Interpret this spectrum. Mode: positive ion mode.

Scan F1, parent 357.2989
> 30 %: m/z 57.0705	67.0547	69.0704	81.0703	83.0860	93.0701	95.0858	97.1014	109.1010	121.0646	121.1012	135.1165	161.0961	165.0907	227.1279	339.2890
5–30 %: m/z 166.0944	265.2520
C21H41O4+; most likely C21H40O4 as [M+H]+. No structure assigned. Likely class: Glycerolipids. Estimated probability 1.00. Elutes at 9.7 min.
Assigned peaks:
  m/z 57.0705 C4H9+
  m/z 67.0547 C5H7+
  m/z 69.0704 C5H9+
  m/z 81.0703 C6H9+
  m/z 83.0860 C6H11+
  m/z 93.0701 C7H9+
  m/z 95.0858 C7H11+
  m/z 97.1014 C7H13+
  m/z 109.1010 C8H13+
  m/z 121.0646 C8H9O+
  m/z 121.1012 C9H13+
  m/z 135.1165 C10H15+
  m/z 161.0961 C11H13O+
  m/z 165.0907 C10H13O2+
  m/z 265.2520 C18H33O+
  m/z 339.2890 C21H39O3+

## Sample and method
Listed for the study as a whole: Bacteria, Fungi
Acquired on: Q Exactive Plus
Study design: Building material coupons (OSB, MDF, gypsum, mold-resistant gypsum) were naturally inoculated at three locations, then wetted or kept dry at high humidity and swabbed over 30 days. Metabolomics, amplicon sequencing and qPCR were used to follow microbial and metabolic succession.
Material: building material coupon swab
Setting: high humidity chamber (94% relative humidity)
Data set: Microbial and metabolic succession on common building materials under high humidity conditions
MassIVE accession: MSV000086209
